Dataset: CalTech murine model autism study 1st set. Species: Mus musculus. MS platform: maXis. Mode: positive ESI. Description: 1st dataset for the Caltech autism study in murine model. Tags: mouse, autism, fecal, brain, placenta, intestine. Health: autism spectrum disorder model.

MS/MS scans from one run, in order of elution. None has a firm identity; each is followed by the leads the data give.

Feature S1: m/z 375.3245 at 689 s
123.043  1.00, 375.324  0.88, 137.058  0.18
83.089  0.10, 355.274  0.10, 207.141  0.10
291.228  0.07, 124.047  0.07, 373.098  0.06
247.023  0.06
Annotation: C25H43O2+; most likely C25H42O2 as [M+H]+. No structure assigned. A better scan would help confirm this. Confidence 0.78.
Candidates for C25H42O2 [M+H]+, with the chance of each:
- 2-nonadecylcyclohexa-2,5-diene-1,4-dione, CCCCCCCCCCCCCCCCCCCC1=CC(=O)C=CC1=O 0.21
- 2-nonadec-1-enylbenzene-1,3-diol, CCCCCCCCCCCCCCCCCC=Cc1c(O)cccc1O 0.14
- 2-(4,8,12-trimethyltridecyl)-3,4-dihydro-2H-chromen-6-ol, CC(C)CCCC(C)CCCC(C)CCCC1CCc2cc(O)ccc2O1 0.03
- other 0.62

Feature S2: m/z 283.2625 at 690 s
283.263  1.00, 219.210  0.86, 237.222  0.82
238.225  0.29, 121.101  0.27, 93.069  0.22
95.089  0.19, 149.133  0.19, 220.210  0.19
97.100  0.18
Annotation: Main product ions: 237.222 C16H29O+, 219.210 C16H27+, 149.133 C11H17+, 121.101 C9H13+, 93.069 C7H9+. C18H35O2+; most likely C18H34O2 as [M+H]+. No structure assigned. Likely class: Fatty Acyls. Confidence 0.83.

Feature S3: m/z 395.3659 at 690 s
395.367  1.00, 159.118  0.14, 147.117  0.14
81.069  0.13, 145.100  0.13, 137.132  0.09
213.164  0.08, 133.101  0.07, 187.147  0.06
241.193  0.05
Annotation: Fragments: 213.164 C16H21+, 147.117 C11H15+, 145.100 C11H13+, 137.132 C10H17+, 133.101 C10H13+, 81.069 C6H9+. Best ion formula, uncertain: C29H47+. Confidence 0.88.
Candidates, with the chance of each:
- Ikshusterol, CCC(CCC(C)C1CCC2C3C(O)C=C4CC(O)CCC4(C)C3CCC12C)C(C)C as [M+H-2H2O]+ 0.19
- Stigmast-4-ene-3,6-diol, CCC(CCC(C)C1CCC2C3CC(O)C4=CC(O)CCC4(C)C3CCC12C)C(C)C as [M+H-2H2O]+ 0.04
- CCC(CCC(C)C1CCC2C3C=CC4=CC=CCC4(C)C3CCC12C)C(C)C as [M+H]+ 0.04
- other 0.73

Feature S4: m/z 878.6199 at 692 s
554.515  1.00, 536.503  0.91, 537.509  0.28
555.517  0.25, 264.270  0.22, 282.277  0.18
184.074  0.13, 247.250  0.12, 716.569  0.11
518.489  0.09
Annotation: Losses from the precursor: C6H10O5 to 716.569, C12H20O10 to 554.515. Assigned ions: 716.569 C40H78NO9+, 554.515 C34H68NO4+, 536.503 C34H66NO3+, 282.277 C18H36NO+. A weak lead: Hex2Cer 34:1;O3, C46H87NO14, [M+H]+. Confidence 0.70.

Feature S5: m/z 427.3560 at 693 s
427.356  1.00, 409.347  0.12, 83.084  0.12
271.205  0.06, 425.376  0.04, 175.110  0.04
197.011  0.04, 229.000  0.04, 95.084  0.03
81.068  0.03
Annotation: Ion formula C29H47O2+; adduct and structure open.

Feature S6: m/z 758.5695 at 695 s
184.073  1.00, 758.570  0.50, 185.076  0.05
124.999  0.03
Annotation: A weak lead: PC 34:2, C42H80NO8P, [M+H]+. Confidence 0.54.

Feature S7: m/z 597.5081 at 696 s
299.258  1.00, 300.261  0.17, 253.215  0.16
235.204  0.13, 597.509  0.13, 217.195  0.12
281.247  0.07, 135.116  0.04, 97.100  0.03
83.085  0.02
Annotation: Fragment formulas: 299.258 C18H35O3+, 253.215 C16H29O2+, 235.204 C16H27O+. Best ion formula, uncertain: C36H69O6+. Confidence 0.81.

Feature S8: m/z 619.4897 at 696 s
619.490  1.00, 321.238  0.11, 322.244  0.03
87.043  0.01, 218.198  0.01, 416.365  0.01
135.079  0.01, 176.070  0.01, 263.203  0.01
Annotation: Peaks explained: 321.238 C18H34NaO3+, 135.079 C9H11O+. Best ion formula, uncertain: C36H68NaO6+. Confidence 0.82.

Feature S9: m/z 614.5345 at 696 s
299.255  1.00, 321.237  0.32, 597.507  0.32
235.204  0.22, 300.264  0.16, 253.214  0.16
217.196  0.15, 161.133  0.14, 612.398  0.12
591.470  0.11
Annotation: Losses from the precursor: NH3 to 597.507. Best ion formula, uncertain: C36H72NO6+. This ion alone may not settle the call.

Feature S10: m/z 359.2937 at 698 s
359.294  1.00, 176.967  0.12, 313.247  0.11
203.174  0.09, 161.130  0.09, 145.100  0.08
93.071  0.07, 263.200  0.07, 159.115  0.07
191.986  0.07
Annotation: Ion formula C24H39O2+; adduct and structure open.

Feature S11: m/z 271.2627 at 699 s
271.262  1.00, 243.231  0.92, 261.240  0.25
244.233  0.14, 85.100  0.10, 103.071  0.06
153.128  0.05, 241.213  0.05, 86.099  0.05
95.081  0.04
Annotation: Losses from the precursor: C2H4 to 243.231. C17H35O2+; most likely C17H34O2 as [M+H]+. No structure assigned. A better scan would help confirm this. Confidence 0.87.
Candidates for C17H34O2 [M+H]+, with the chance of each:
- Ethyl pentadecanoate, CCCCCCCCCCCCCCC(=O)OCC 0.36
- other 0.64

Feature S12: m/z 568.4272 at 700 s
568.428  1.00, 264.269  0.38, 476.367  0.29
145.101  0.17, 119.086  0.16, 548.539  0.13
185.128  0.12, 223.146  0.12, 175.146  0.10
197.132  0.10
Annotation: Fragments with one fitting formula: 145.101 C11H13+, 119.086 C9H11+. No confident formula. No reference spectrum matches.

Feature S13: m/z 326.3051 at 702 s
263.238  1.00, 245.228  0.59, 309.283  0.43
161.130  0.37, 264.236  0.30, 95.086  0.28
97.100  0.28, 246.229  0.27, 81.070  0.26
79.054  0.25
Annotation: Main product ions: 97.100 C7H13+, 95.086 C7H11+, 81.070 C6H9+, 79.054 C6H7+. Ion formula C20H40NO2+; adduct and structure open.

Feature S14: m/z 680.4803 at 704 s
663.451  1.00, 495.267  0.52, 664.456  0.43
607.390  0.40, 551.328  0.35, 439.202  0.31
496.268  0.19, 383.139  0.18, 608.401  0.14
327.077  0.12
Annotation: Losses from the precursor: NH3 to 663.451. Main product ions: 663.451 C42H64O4P+, 495.267 C30H40O4P+. [M+NH4]+ of C42H63O4P; best candidate, uncertain: Tris(2,4-di-tert-butylphenyl)phosphate, CC(C)(C)c1ccc(OP(=O)(Oc2ccc(C(C)(C)C)cc2C(C)(C)C)Oc2ccc(C(C)(C)C)cc2C(C)(C)C)c(C(C)(C)C)c1. Likely class: Organic phosphoric acids and derivatives. Confidence 0.65.
Candidates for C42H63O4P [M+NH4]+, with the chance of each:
- Tris(2,4-di-tert-butylphenyl)phosphate, CC(C)(C)c1ccc(OP(=O)(Oc2ccc(C(C)(C)C)cc2C(C)(C)C)Oc2ccc(C(C)(C)C)cc2C(C)(C)C)c(C(C)(C)C)c1 0.65
- other 0.35

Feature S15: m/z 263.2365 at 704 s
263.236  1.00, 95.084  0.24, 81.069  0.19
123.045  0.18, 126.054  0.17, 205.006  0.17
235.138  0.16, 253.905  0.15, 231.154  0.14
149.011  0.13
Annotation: Best ion formula, uncertain: C18H31O+. A better scan would help confirm this.

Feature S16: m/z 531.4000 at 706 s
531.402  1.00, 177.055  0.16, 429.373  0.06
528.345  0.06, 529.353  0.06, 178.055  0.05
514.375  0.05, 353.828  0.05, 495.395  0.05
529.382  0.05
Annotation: Best ion formula, uncertain: C31H56NaO5+. This ion alone may not settle the call.

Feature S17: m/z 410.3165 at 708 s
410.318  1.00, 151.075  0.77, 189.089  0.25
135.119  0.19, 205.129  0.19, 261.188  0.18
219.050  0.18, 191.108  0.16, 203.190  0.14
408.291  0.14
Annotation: No confident formula. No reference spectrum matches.

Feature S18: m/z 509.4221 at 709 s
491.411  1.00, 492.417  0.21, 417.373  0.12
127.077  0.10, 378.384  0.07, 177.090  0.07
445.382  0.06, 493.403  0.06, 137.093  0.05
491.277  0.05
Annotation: Losses from the precursor: H2O to 491.411. Best ion formula, uncertain: C31H57O5+. A better scan would help confirm this.

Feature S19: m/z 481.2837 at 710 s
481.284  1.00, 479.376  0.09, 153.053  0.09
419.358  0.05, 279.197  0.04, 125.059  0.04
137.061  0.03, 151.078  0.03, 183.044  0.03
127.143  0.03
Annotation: Ion formula C28H43NaO3P+; adduct and structure open. This ion alone may not settle the call.

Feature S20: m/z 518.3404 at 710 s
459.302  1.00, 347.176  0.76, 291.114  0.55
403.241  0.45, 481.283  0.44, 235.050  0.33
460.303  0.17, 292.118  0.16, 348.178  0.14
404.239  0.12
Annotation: Peaks explained: 459.302 C28H44O3P+, 347.176 C20H28O3P+. Best ion formula, uncertain: C30H49NO4P+. Confidence 0.74.

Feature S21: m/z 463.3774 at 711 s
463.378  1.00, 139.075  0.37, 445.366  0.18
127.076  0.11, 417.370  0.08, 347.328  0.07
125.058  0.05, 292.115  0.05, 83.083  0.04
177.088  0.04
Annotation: Losses from the precursor: H2O to 445.366, CH2O2 to 417.370. Peaks explained: 445.366 C29H49O3+, 139.075 C8H11O2+, 127.076 C7H11O2+. Best ion formula, uncertain: C29H51O4+. Confidence 0.85.
Candidates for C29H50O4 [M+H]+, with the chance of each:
- Alpha-Tocospiro A, CC(=O)C1(O)C(C)=C(C)C(=O)C12CCC(C)(CCCC(C)CCCC(C)CCCC(C)C)O2 0.15
- CC1=C2CCC(C)(CCCC(C)CCCC(C)CCCC(C)C)OC23OC3(C)C(C)(O)C1=O 0.07
- CC(=O)C12OC(C)(CCCC(C)CCCC(C)CCCC(C)C)CCC1(O)C(=O)C(C)=C2C 0.06
- other 0.72

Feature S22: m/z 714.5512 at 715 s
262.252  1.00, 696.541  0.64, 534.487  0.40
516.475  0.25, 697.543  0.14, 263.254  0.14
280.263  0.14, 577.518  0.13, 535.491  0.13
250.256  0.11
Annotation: Losses from the precursor: H2O to 696.541, C6H12O6 to 534.487. Main product ions: 696.541 C40H74NO8+, 577.518 C37H69O4+, 534.487 C34H64NO3+, 516.475 C34H62NO2+, 280.263 C18H34NO+, 262.252 C18H32N+. A weak lead: HexCer 34:2;O3, C40H75NO9, [M+H]+. Confidence 0.59.

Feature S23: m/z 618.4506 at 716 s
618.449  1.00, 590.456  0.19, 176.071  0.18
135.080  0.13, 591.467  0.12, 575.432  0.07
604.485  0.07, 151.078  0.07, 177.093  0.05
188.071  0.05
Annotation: Losses from the precursor: CO to 590.456. Fragments: 590.456 C39H60NO3+, 176.071 C10H10NO2+, 135.080 C9H11O+. Best ion formula, uncertain: C40H60NO4+.

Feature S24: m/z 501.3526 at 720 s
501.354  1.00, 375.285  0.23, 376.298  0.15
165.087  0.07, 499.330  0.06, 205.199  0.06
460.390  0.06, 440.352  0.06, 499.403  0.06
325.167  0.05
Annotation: Best ion formula, uncertain: C29H50NaO5+. This ion alone may not settle the call.

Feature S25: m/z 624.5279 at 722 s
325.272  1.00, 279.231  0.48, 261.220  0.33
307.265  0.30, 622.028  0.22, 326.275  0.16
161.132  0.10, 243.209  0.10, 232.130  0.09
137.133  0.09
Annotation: Fragments with one fitting formula: 161.132 C12H17+, 137.133 C10H17+. No confident formula. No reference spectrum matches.

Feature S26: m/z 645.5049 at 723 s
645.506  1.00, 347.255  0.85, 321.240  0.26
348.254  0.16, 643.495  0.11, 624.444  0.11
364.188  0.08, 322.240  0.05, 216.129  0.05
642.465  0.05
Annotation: Best ion formula, uncertain: C38H70NaO6+. Confidence 0.76.
Candidates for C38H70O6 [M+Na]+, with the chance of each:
- CCCCCCCCC1OC1CCCCCCCC(=O)OCCOC(=O)CCCCCCCC1OC1CCCCCCCC 0.16
- CCCCCCC(O)CC=CCCCCCCCC(=O)OCCOC(=O)CCCCCCCC=CCC(O)CCCCCC 0.14
- other 0.70

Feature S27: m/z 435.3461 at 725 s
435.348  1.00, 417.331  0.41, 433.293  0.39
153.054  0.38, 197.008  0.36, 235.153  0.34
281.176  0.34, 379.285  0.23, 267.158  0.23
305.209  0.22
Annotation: Peaks explained: 379.285 C23H39O4+, 153.054 C8H9O3+. Best ion formula, uncertain: C27H47O4+.

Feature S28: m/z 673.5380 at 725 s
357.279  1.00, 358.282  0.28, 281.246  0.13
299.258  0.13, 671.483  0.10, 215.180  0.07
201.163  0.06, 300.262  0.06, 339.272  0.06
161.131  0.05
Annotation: [M+H]+ of C42H72O6; a weak lead is CCCCCCCCC=CCCCCCCCC(=O)OC1CCC2(C)C(C1)CC(O)C1C2CC(O)C2(C)C(C(C)CCC(=O)O)CCC12 or something close to it. A better scan would help confirm this. Confidence 0.67.

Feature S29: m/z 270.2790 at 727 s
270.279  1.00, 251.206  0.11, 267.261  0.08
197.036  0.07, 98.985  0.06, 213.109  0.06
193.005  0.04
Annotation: Ion formula C17H36NO+; adduct and structure open. A better scan would help confirm this.

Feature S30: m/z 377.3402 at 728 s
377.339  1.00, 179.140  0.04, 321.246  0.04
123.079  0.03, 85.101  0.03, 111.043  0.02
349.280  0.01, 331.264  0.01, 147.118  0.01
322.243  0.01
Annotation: Best ion formula, uncertain: C25H45O2+. A better scan would help confirm this.

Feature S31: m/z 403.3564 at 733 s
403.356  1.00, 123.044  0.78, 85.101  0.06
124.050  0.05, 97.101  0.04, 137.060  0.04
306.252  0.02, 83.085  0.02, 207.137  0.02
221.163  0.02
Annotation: Assigned ions: 123.044 C7H7O2+, 97.101 C7H13+, 85.101 C6H13+. Best ion formula, uncertain: C27H47O2+. Confidence 0.71.
Candidates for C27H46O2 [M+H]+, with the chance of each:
- CCCCCCCCCCCCCCCCCCCCCC1=CC(=O)C=CC1=O (in silico) 0.14
- 2-henicos-1-enylbenzene-1,3-diol, CCCCCCCCCCCCCCCCCCCC=Cc1c(O)cccc1O 0.06
- other 0.80

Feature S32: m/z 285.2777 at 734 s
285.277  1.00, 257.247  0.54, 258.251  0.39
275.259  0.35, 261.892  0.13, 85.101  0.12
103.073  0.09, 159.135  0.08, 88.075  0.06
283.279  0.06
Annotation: Losses from the precursor: C2H4 to 257.247. Main product ions: 257.247 C16H33O2+, 85.101 C6H13+. [M+H]+ of C18H36O2; a weak lead is ethyl hexadecanoate, CCCCCCCCCCCCCCCC(=O)OCC or something close to it.

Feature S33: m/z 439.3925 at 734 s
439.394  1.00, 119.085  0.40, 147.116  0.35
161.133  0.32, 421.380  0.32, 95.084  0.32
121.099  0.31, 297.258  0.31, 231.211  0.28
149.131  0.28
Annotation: Losses from the precursor: H2O to 421.380. Assigned ions: 421.380 C31H49+, 161.133 C12H17+, 147.116 C11H15+, 119.085 C9H11+. Best ion formula, uncertain: C31H51O+.

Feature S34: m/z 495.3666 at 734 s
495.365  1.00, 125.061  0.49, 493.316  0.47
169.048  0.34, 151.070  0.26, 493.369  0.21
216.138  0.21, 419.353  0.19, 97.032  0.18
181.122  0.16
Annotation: No confident formula. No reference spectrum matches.
